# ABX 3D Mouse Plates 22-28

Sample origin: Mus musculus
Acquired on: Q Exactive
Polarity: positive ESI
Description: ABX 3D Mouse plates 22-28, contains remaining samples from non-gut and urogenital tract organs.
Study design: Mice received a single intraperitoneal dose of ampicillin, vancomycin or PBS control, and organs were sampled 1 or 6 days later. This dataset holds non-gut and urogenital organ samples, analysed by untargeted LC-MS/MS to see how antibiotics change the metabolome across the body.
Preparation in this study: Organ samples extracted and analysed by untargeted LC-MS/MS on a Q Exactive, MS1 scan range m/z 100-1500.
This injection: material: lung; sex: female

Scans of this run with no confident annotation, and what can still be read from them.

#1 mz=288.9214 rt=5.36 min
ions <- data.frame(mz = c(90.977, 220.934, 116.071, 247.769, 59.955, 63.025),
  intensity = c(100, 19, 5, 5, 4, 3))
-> Reads as inorganic or metal-containing ion.

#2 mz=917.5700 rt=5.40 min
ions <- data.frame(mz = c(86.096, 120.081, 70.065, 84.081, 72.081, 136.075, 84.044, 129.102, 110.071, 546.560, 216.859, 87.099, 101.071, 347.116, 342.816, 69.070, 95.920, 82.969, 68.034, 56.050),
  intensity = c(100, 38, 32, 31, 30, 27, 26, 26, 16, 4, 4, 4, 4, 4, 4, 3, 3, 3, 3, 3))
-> Low-mass fragments fit 136.075 C8H10NO+, 120.081 C8H10N+, 110.071 C5H8N3+, 86.096 C5H12N+, 84.081 C5H10N+, 84.044 C4H6NO+, 72.081 C4H10N+, 70.065 C4H8N+. Commonly read as 136.075 (tyrosine immonium), 120.081 (phenylalanine immonium), 110.071 (histidine immonium), though other structures fit. No formula scored well. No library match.

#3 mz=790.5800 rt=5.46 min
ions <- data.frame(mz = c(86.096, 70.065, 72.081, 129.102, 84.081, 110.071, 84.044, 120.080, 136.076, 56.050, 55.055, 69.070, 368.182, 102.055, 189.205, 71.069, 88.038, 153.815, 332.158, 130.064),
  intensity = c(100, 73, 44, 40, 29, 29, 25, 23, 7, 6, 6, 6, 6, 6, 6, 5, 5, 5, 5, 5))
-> Low-mass fragments fit 136.076 C8H10NO+, 129.102 C6H13N2O+, 120.080 C8H10N+, 110.071 C5H8N3+, 102.055 C4H8NO2+, 86.096 C5H12N+, 84.081 C5H10N+, 84.044 C4H6NO+, 72.081 C4H10N+, 70.065 C4H8N+, 69.070 C5H9+, 56.050 C3H6N+, 55.055 C4H7+. Commonly read as 120.080 (phenylalanine immonium), 110.071 (histidine immonium), 86.096 (leucine or isoleucine immonium), though other structures fit. No formula scored well. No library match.

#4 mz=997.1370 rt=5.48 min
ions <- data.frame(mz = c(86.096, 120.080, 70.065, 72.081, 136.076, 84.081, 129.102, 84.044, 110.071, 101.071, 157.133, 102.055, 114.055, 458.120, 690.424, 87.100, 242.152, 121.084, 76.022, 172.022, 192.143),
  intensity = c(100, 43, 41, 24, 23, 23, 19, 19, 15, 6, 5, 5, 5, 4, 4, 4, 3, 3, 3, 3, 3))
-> Low-mass fragments fit 136.076 C8H10NO+, 129.102 C6H13N2O+, 120.080 C8H10N+, 110.071 C5H8N3+, 101.071 C4H9N2O+, 86.096 C5H12N+, 84.081 C5H10N+, 84.044 C4H6NO+, 72.081 C4H10N+, 70.065 C4H8N+. Commonly read as 136.076 (tyrosine immonium), 120.080 (phenylalanine immonium), 110.071 (histidine immonium), though other structures fit. No formula scored well. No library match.

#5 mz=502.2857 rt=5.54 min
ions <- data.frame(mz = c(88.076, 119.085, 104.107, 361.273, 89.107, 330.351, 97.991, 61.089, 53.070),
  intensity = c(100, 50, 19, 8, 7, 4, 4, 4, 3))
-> Low-mass fragments fit 119.085 C9H11+, 104.107 C5H14NO+, 89.107 C4H13N2+, 88.076 C4H10NO+. Commonly read as 104.107 (choline), though other structures fit. No formula scored well. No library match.

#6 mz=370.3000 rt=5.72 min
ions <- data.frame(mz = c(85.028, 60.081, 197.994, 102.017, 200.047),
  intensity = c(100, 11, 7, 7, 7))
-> Low-mass fragments fit 85.028 C4H5O2+, 60.081 C3H10N+. Commonly read as 85.028 (the acylcarnitine marker), though other structures fit. No formula scored well. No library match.

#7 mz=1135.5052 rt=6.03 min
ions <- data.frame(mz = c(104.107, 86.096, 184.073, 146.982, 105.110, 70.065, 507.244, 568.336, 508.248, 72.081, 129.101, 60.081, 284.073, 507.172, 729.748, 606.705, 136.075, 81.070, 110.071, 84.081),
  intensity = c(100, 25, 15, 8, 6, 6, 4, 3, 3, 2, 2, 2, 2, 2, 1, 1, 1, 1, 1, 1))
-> Low-mass fragments fit 104.107 C5H14NO+, 86.096 C5H12N+, 70.065 C4H8N+. Commonly read as 104.107 (choline), though other structures fit. No formula scored well. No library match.

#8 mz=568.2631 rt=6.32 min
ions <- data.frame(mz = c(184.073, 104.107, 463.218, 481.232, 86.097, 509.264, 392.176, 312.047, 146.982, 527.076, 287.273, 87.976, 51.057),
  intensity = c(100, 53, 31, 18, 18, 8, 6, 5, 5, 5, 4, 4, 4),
  assignment = c(NA, "C5H14NO+", NA, "C23H39NaO7P+", "C5H12N+", "C25H43NaO7P+", NA, NA, "C2H5NaO4P+", NA, "C21H35+", NA, NA))
-> Best ion formula, uncertain: C26H44NNaO9P+. Another ion of the same compound would help confirm this.

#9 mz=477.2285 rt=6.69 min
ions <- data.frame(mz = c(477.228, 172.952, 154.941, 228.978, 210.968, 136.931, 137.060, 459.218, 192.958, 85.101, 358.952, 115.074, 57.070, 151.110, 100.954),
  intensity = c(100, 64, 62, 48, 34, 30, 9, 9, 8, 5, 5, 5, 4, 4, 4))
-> Mass differences fit H2O to 459.218. Low-mass fragments fit 137.060 C8H9O2+, 85.101 C6H13+, 57.070 C4H9+. No formula scored well. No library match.

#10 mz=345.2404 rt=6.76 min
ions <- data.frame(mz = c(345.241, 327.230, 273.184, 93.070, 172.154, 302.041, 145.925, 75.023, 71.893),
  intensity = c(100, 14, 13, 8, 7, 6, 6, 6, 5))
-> The ion is C22H33O3+. This scan alone may not settle the call.

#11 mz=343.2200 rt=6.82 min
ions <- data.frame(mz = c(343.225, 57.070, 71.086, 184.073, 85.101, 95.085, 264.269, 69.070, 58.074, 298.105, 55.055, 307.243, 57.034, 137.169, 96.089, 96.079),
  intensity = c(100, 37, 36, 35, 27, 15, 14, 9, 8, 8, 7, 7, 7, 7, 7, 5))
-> Mass differences fit HCl to 307.243. Low-mass fragments fit 95.085 C7H11+, 85.101 C6H13+, 71.086 C5H11+, 69.070 C5H9+, 57.070 C4H9+, 57.034 C3H5O+, 55.055 C4H7+. Formula candidates: C15H32N2NaO5+, score 0.09. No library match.

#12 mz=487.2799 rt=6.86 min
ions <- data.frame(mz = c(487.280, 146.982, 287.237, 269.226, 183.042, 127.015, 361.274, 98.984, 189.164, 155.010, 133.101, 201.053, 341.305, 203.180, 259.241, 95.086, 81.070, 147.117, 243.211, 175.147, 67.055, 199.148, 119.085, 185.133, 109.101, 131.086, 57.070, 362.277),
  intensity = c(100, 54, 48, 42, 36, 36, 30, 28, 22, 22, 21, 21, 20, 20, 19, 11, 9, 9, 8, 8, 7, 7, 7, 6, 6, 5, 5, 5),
  assignment = c("precursor", NA, "C20H31O+", "C20H29+", "C5H12O5P+", "C2H8O4P+", "C23H37O3+", "H4O4P+", "C14H21+", "C3H8O5P+", "C10H13+", "C5H14O6P+", "C21H41O3+", "C15H23+", "C19H31+", "C7H11+", "C6H9+", "C11H15+", "C18H27+", "C13H19+", "C5H7+", "C15H19+", "C9H11+", "C14H17+", "C8H13+", "C10H11+", "C4H9+", NA))
-> C25H44O7P+; most likely C25H43O7P as [M+H]+. No structure assigned. This scan alone may not settle the call.
Chance of each structure for C25H43O7P [M+H]+: CCCCCC=CCC=CCC=CCC=CCCCC(=O)OCC(O)COP(=O)(O)OCC (in silico): 0.12; CCCCCC=CCC=CCC=CCC=CCCCC(=O)OC(CO)COP(=O)(O)OCC (in silico): 0.03; not listed: 0.85

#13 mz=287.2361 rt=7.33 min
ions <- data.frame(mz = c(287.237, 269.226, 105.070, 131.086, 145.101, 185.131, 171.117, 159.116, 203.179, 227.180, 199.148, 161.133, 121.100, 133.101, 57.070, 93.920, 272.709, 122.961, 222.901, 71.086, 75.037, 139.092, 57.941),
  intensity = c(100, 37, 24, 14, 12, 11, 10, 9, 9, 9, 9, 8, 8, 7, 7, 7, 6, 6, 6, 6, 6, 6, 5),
  assignment = c("precursor", "C20H29+", "C8H9+", "C10H11+", "C11H13+", NA, "C13H15+", "C12H15+", "C15H23+", "C17H23+", "C15H19+", "C12H17+", "C9H13+", "C10H13+", "C4H9+", NA, NA, NA, NA, "C5H11+", NA, NA, NA))
-> Tentatively the lipid FA 20:4 (C20H32O2, [M+H-H2O]+).

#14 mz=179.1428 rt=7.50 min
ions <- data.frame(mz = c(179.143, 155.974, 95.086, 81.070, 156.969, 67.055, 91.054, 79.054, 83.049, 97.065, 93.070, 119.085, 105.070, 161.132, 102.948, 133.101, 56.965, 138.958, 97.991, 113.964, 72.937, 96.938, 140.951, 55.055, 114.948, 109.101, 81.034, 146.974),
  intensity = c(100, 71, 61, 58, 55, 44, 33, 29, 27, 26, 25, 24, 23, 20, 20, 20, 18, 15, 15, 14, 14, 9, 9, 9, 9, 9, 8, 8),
  assignment = c("precursor", NA, "C7H11+", "C6H9+", NA, "C5H7+", "C7H7+", "C6H7+", "C5H7O+", "C6H9O+", "C7H9+", "C9H11+", "C8H9+", "C12H17+", NA, "C10H13+", NA, NA, NA, NA, NA, NA, NA, "C4H7+", NA, "C8H13+", "C5H5O+", NA))
-> The ion is C12H19O+. Possibly formed in the source.

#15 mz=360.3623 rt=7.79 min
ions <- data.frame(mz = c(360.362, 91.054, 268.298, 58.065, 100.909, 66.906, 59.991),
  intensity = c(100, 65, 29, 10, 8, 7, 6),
  assignment = c("precursor", "C7H7+", NA, "C3H8N+", NA, NA, NA))
-> The ion is C25H46N+. Likely class: Benzene and substituted derivatives. This scan alone may not settle the call.

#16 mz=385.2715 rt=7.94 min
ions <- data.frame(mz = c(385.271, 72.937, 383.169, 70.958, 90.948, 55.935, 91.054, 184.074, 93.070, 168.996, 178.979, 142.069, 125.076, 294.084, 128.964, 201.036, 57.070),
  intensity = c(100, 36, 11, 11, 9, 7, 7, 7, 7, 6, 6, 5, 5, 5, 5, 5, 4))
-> Low-mass fragments fit 93.070 C7H9+, 91.054 C7H7+, 57.070 C4H9+. Commonly read as 91.054 (benzyl or tropylium), though other structures fit. No formula scored well. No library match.

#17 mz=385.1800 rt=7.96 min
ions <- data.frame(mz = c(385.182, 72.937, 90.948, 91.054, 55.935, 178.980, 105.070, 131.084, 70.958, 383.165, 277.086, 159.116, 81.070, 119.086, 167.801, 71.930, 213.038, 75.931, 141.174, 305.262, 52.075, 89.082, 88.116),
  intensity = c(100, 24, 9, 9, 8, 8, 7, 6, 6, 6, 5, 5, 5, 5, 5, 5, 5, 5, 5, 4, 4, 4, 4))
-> Low-mass fragments fit 159.116 C12H15+, 119.086 C9H11+, 105.070 C8H9+, 91.054 C7H7+, 81.070 C6H9+. Commonly read as 91.054 (benzyl or tropylium), though other structures fit. No formula scored well. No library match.

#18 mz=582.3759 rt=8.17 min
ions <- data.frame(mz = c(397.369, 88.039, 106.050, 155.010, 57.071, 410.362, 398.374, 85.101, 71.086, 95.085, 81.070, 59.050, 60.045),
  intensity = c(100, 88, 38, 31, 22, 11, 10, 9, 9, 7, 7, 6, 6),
  assignment = c("C25H49O3+", "C3H6NO2+", "C3H8NO3+", "C3H8O5P+", "C4H9+", "C25H48NO3+", NA, "C6H13+", "C5H11+", "C7H11+", "C6H9+", "C3H7O+", "C2H6NO+"))
-> Tentatively the lipid LPS 22:0 (C28H56NO9P, [M+H]+).

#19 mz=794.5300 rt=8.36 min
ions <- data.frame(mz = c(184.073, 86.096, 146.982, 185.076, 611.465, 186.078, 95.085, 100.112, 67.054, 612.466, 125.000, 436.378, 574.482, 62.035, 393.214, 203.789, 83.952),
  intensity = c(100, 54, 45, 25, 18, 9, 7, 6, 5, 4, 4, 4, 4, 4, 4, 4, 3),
  assignment = c(NA, "C5H12N+", "C2H5NaO4P+", NA, NA, NA, "C7H11+", "C6H14N+", "C5H7+", NA, NA, NA, NA, NA, NA, NA, NA))
-> Best ion formula, uncertain: C42H78NNaO9P+.
